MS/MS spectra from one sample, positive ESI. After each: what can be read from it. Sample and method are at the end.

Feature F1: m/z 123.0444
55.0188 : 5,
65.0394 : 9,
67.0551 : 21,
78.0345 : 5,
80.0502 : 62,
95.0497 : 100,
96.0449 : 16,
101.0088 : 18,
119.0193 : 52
Ion C7H7O2+, likely [M+H]+ of C7H6O2; structure open. Collision energy 27.5.

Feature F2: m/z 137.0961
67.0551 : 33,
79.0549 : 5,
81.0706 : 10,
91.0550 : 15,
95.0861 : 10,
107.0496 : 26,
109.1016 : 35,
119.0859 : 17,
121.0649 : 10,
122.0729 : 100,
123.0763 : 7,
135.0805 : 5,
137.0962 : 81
Ion C9H13O+, likely [M+H]+ of C9H12O; structure open. Estimated probability 0.88. Collision energy 27.5.
Fragment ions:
- 67.0551 C5H7+
- 79.0549 C6H7+
- 81.0706 C6H9+
- 91.0550 C7H7+
- 95.0861 C7H11+
- 107.0496 C7H7O+
- 109.1016 C8H13+
- 119.0859 C9H11+
- 121.0649 C8H9O+
- 122.0729 C8H10O+•
- 137.0962 precursor
Candidates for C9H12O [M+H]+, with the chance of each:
- 2,4,4-trimethylcyclohexa-2,5-dien-1-one, CC1=CC(C)(C)C=CC1=O (22%)
- 2,3,6-Trimethylphenol, Cc1ccc(C)c(O)c1C (15%)
- 2,3,5-trimethylphenol, Cc1cc(C)c(C)c(O)c1 (9%)
- 2,3,4-trimethylcyclohexa-2,5-dien-1-one, CC1=C(C)C(C)C=CC1=O (6%)
- 3,4,5-trimethylphenol, Cc1cc(O)cc(C)c1C (6%)
- other (42%)

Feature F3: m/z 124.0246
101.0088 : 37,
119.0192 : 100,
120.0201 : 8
Probably not a sample metabolite as such: magnesium adduct ion, MgC4H6NO2+. Estimated probability 0.91. Collision energy 27.5.

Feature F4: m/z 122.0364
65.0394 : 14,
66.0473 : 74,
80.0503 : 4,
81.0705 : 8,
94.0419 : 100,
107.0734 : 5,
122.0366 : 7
Mass differences fit CO to 94.0419. Collision energy 27.5.

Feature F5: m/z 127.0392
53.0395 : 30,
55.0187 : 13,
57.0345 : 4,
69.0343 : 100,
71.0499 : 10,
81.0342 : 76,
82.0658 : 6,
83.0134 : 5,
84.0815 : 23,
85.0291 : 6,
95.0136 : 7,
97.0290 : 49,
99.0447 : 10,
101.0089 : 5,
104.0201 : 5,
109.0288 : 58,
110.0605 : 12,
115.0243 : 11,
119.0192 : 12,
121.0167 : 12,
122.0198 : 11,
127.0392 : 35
Mass differences fit H2O to 109.0288, CH2O to 97.0290, CH2O2 to 81.0342, C2H2O3 to 53.0395. Fragments with one fitting formula: 109.0288 C6H5O2+, 99.0447 C5H7O2+, 97.0290 C5H5O2+, 95.0136 C5H3O2+, 85.0291 C4H5O2+, 83.0134 C4H3O2+, 81.0342 C5H5O+. Collision energy 27.5.

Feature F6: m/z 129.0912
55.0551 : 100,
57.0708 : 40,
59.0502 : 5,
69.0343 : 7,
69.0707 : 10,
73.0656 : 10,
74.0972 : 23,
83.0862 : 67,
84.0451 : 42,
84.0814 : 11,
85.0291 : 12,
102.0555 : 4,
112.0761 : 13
Mass differences fit CH2O2 to 83.0862. Fragments with one fitting formula: 85.0291 C4H5O2+, 84.0814 C5H10N+, 84.0451 C4H6NO+, 83.0862 C6H11+, 73.0656 C4H9O+. Often a marker: 84.0451 (glutamate or glutamine fragment); isomers are possible. Collision energy 27.5.

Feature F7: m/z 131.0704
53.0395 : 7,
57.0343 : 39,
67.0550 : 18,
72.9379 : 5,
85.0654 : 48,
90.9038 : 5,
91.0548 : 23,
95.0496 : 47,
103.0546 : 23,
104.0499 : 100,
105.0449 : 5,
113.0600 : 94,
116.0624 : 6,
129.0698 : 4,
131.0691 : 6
Ion C6H11O3+, likely [M+H]+ of C6H10O3; structure open. Estimated probability 0.92. Collision energy 27.5.
Fragment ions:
- 53.0395 C4H5+
- 57.0343 C3H5O+
- 67.0550 C5H7+
- 85.0654 C5H9O+
- 95.0496 C6H7O+
- 113.0600 C6H9O2+
- 131.0691 precursor
Candidates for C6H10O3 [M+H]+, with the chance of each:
- Mevalolactone, CC1(O)CCOC(=O)C1 (21%)
- 4-[(1S)-1-hydroxyethyl]-3-methyloxetan-2-one, CC(O)C1OC(=O)C1C (14%)
- 5-hydroxy-4-methyloxan-2-one, CC1CC(=O)OCC1O (5%)
- other (60%)

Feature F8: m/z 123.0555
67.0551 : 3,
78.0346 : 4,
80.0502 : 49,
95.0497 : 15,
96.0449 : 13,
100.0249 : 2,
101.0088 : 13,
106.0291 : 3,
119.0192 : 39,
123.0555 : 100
[M+H]+ of C6H6N2O, probably Nicotinamide, NC(=O)c1cccnc1. Collision energy 27.5.

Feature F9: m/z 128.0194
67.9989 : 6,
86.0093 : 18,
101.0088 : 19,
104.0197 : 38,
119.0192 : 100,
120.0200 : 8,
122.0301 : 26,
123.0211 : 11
Probably not a sample metabolite as such: magnesium adduct ion, MgC3H6NO3+. Estimated probability 0.57. Collision energy 27.5.

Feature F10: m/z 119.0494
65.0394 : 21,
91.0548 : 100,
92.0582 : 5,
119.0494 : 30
Ion formula probably C8H7O+. Estimated probability 0.76. Collision energy 27.5.
Fragment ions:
- 65.0394 C5H5+
- 91.0548 C7H7+
- 119.0494 precursor
Candidates, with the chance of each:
- Phenylacetic acid, O=C(O)Cc1ccccc1 as [M+H-H2O]+ (24%)
- Benzofuran, c1ccc2occc2c1 as [M+H]+ (8%)
- other (68%)

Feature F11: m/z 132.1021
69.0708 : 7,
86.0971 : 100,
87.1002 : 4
[M+H]+ of C6H13NO2; a weak lead is Leucine, CC(C)CC(N)C(=O)O or something close to it. Class: Carboxylic acids and derivatives. Estimated probability 0.61. Collision energy 27.5.
Fragment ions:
- 69.0708 C5H9+
- 86.0971 C5H12N+
Candidates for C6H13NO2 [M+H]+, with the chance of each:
- Leucine, CC(C)CC(N)C(=O)O (61%)
- Isoleucine, CCC(C)C(N)C(=O)O (5%)
- other (34%)

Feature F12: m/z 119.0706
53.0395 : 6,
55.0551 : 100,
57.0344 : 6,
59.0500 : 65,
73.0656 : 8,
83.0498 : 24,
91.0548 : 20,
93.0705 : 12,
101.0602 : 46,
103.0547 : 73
Tentatively 5-hydroxypentanoic acid, O=C(O)CCCCO (C5H10O3, [M+H]+). Estimated probability 0.59. Collision energy 27.5.
Fragment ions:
- 53.0395 C4H5+
- 55.0551 C4H7+
- 57.0344 C3H5O+
- 59.0500 C3H7O+
- 73.0656 C4H9O+
- 83.0498 C5H7O+
- 101.0602 C5H9O2+
Candidates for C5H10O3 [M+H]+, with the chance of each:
- 5-hydroxypentanoic acid, O=C(O)CCCCO (59%)
- 4-Hydroxyisovaleric acid, CC(CO)CC(=O)O (8%)
- 3-Hydroxy-2-methyl-[S-(R,R)]-butanoic acid, CC(O)C(C)C(=O)O (3%)
- other (30%)

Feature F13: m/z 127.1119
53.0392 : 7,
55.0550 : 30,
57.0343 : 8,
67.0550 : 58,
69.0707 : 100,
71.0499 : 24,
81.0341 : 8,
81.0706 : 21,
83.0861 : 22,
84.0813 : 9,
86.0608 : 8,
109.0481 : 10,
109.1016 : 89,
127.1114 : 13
Ion C8H15O+, likely [M+H]+ of C8H14O; structure open. Estimated probability 0.89. Collision energy 27.5.
Fragment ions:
- 53.0392 C4H5+
- 55.0550 C4H7+
- 57.0343 C3H5O+
- 67.0550 C5H7+
- 69.0707 C5H9+
- 71.0499 C4H7O+
- 81.0706 C6H9+
- 83.0861 C6H11+
- 109.1016 C8H13+
- 127.1114 precursor

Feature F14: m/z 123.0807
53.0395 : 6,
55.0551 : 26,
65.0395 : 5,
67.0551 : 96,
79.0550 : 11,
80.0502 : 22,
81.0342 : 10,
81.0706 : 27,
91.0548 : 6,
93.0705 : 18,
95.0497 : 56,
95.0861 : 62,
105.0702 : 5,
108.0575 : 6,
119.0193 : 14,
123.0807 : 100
Ion C8H11O+, likely [M+H]+ of C8H10O; structure open. Estimated probability 0.73. Collision energy 27.5.
Fragment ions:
- 53.0395 C4H5+
- 55.0551 C4H7+
- 65.0395 C5H5+
- 67.0551 C5H7+
- 79.0550 C6H7+
- 81.0342 C5H5O+
- 81.0706 C6H9+
- 91.0548 C7H7+
- 93.0705 C7H9+
- 95.0497 C6H7O+
- 95.0861 C7H11+
- 105.0702 C8H9+
- 123.0807 precursor

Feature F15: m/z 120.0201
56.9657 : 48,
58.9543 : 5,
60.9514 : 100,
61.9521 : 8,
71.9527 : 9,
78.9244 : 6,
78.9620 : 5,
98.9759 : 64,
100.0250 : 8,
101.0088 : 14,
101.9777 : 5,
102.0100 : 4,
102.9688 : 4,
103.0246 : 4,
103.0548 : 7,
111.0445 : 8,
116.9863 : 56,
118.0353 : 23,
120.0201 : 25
Unassigned. Collision energy 27.5.

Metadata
Source given for the study: Lygodium japonicum
Acquired on: Q Exactive
Data set: Reference metabolome of Lygodium japonicum, several tissues, redundant spectra removed
